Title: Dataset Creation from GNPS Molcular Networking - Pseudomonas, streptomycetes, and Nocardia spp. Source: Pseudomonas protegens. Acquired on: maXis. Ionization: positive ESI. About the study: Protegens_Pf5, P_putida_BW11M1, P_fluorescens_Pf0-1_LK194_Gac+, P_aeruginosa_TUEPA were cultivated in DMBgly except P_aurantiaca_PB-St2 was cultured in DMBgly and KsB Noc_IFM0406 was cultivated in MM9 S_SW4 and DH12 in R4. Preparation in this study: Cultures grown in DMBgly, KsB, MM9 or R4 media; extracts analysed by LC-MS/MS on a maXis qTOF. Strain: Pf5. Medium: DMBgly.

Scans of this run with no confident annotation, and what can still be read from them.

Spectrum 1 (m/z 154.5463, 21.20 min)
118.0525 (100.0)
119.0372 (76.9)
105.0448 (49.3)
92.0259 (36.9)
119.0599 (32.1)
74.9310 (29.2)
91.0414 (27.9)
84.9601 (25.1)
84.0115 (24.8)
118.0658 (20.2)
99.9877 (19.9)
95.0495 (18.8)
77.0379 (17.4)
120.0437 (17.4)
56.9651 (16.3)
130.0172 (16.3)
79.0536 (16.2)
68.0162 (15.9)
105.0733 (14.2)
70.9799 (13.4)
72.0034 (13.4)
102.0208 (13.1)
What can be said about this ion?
No confident formula. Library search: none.

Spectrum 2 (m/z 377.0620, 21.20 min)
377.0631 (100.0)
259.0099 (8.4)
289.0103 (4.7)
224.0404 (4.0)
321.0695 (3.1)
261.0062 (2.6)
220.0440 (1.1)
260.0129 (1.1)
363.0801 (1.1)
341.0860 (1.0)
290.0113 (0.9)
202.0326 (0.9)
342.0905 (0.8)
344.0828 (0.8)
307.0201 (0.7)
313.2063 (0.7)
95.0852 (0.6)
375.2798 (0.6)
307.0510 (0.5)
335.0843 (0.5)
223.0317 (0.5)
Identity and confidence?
Losses from the precursor: HCl to 341.0860. Fragments with one fitting formula: 95.0852 C7H11+. Tentative formulas, best first: C11H18N2NaO9S+ 0.37. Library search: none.

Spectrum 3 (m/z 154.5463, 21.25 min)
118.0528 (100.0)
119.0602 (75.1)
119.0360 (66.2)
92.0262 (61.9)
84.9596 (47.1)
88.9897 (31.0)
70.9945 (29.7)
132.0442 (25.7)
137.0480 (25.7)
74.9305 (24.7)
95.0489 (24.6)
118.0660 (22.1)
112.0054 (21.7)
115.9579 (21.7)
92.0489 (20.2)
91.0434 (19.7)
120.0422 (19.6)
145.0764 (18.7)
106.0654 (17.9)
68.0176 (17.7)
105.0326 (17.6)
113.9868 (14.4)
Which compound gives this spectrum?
No confident formula. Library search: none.

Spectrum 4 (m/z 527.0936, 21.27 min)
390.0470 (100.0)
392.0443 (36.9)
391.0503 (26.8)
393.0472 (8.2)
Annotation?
Tentative formulas, best first: C25H23N2O7S2+ 0.27. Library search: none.

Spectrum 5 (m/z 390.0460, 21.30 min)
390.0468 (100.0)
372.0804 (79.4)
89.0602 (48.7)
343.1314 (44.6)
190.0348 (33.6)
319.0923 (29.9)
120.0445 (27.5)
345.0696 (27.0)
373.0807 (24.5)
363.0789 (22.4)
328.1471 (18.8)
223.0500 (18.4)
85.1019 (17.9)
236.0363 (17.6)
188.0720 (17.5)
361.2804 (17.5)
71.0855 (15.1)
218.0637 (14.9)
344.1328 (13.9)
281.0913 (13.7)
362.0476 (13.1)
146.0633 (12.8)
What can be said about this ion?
Fragments with one fitting formula: 89.0602 C4H9O2+, 85.1019 C6H13+, 71.0855 C5H11+. Possible markers: 89.0602 (polyethylene glycol unit). No confident formula. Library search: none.

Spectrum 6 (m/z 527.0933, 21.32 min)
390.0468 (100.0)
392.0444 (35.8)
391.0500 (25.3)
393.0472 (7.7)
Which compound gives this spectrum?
Tentative formulas, best first: C25H23N2O7S2+ 0.27. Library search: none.

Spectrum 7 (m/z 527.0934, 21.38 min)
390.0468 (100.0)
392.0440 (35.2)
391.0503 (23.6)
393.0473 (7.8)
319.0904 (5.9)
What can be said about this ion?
Tentative formulas, best first: C25H23N2O7S2+ 0.27. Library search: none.

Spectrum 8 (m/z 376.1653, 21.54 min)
289.0980 (100.0) C18H13N2O2+ (loss of C4H9NO)
358.1561 (89.9) C22H20N3O2+ (loss of H2O)
239.1185 (89.2) C15H15N2O+
301.0976 (71.6) C19H13N2O2+ (loss of C3H9NO)
316.1085 (63.7) C19H14N3O2+ (loss of C3H8O)
273.1027 (41.7) C18H13N2O+
376.1663 (41.3) C22H22N3O3+ precursor
205.0510 (36.2)
255.1373 (29.9)
240.1248 (28.3)
182.0600 (27.2) C12H8NO+
251.0827 (25.3) C15H11N2O2+
307.0546 (24.7)
288.1140 (24.3) C18H14N3O+ (loss of C4H8O2)
265.0978 (22.3) C16H13N2O2+
359.1591 (22.2)
212.0826 (21.4) C12H10N3O+
290.1012 (19.3)
225.1026 (18.9) C14H13N2O+
247.0873 (17.9) C16H11N2O+
302.1020 (16.6)
317.0930 (16.4) C19H13N2O3+ (loss of C3H9N)
Annotation?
Best ion formula, uncertain: C22H22N3O3+.

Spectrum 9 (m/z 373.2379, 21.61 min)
205.0508 (100.0)
204.0432 (29.0)
373.2395 (23.8) C18H38NaO4S+ precursor
206.0541 (8.6)
207.0471 (4.6)
155.0684 (4.3) C6H12NaO3+
98.0342 (3.7)
Which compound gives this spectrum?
Best ion formula, uncertain: C18H38NaO4S+.
Chance of each structure for C18H38O4S [M+Na]+: CCCCCCCCCCCCS(=O)CCOCCOCCO (in silico) (13%) | none of these (87%)

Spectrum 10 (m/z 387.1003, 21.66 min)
137.0058 (100.0) C7H5OS+
238.0537 (24.7) C11H12NO3S+
132.0448 (23.4) C8H6NO+
220.0430 (14.9) C11H10NO2S+
387.1018 (10.3) C19H19N2O5S+ precursor
248.0378 (7.4) C12H10NO3S+
150.0550 (7.4) C8H8NO2+
190.0322 (7.3) C10H8NOS+
138.0087 (7.0)
131.0161 (4.4) C5H7O2S+
309.0687 (4.4) C17H13N2O2S+ (loss of C2H6O3)
111.0805 (4.2) C7H11O+
120.0445 (4.0)
250.0535 (3.9)
369.0909 (3.8)
139.0013 (3.6)
293.0923 (3.4)
239.0573 (3.2)
What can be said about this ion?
C19H19N2O5S+; most likely C19H18N2O5S as [M+H]+. No structure assigned.

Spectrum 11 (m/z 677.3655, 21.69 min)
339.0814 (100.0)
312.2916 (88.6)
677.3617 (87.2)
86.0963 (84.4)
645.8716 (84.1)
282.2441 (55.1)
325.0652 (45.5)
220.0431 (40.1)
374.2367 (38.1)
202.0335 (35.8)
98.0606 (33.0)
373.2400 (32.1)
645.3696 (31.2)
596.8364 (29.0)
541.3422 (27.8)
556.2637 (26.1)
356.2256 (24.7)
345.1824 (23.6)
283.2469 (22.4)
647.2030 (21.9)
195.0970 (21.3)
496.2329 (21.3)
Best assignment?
Fragments with one fitting formula: 98.0606 C5H8NO+, 86.0963 C5H12N+. Possible markers: 86.0963 (leucine or isoleucine immonium). No confident formula. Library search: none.

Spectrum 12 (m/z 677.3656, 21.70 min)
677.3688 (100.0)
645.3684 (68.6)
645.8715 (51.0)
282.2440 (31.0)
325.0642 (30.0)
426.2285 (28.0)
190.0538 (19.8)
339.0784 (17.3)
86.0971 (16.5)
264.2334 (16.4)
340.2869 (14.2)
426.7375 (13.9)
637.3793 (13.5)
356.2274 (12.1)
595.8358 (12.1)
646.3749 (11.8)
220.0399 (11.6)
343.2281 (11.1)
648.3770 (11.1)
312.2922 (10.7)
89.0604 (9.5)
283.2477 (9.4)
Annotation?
Fragments with one fitting formula: 89.0604 C4H9O2+, 86.0971 C5H12N+. Possible markers: 86.0971 (leucine or isoleucine immonium). No confident formula. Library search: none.

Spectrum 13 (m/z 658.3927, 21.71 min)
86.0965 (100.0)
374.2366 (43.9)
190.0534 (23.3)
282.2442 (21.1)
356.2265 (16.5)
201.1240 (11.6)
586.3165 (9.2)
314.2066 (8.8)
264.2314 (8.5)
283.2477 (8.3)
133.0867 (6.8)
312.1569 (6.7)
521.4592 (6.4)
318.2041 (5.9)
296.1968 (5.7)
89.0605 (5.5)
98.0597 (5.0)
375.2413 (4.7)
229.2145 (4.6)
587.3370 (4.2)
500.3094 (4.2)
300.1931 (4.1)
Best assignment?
Fragments with one fitting formula: 133.0867 C6H13O3+, 89.0605 C4H9O2+, 86.0965 C5H12N+. Possible markers: 86.0965 (leucine or isoleucine immonium). No confident formula. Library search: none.

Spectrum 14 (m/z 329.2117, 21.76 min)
161.0244 (100.0)
329.2125 (96.9) C16H34NaO3S+ precursor
190.0323 (39.9)
310.3116 (38.6)
160.0166 (27.1)
314.0916 (17.3)
311.3134 (7.4)
111.0415 (7.0) C4H8NaO2+
120.0445 (6.8)
83.0104 (6.6) C2H4NaO2+
191.0359 (6.0)
162.0271 (5.2)
309.0563 (4.9)
163.0203 (4.8)
307.0522 (3.6)
192.0312 (3.3)
261.9868 (3.2)
185.0703 (3.1)
Best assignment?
[M+Na]+ of C16H34O3S; a weak lead is 2-(2-dodecylsulfinylethoxy)ethanol, CCCCCCCCCCCCS(=O)CCOCCO or something close to it. Class: Organooxygen compounds. A better scan would help confirm this.
Chance of each structure for C16H34O3S [M+Na]+: 2-(2-dodecylsulfinylethoxy)ethanol, CCCCCCCCCCCCS(=O)CCOCCO (66%) | none of these (34%)

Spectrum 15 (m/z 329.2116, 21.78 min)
161.0246 (100.0) C4H10NaO3S+
329.2125 (89.4) C16H34NaO3S+ precursor
190.0325 (53.9)
160.0172 (30.3)
310.3109 (26.3)
191.0363 (13.6)
309.0703 (9.1)
314.0935 (7.9)
83.0105 (7.5) C2H4NaO2+
162.0280 (6.0)
163.0203 (5.6)
311.3160 (5.3)
120.0437 (3.8)
111.0418 (3.8)
309.0529 (3.5)
What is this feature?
[M+Na]+ of C16H34O3S; a weak lead is 2-(2-dodecylsulfinylethoxy)ethanol, CCCCCCCCCCCCS(=O)CCOCCO or something close to it. Class: Organooxygen compounds. A better scan would help confirm this.
Chance of each structure for C16H34O3S [M+Na]+: 2-(2-dodecylsulfinylethoxy)ethanol, CCCCCCCCCCCCS(=O)CCOCCO (66%) | none of these (34%)
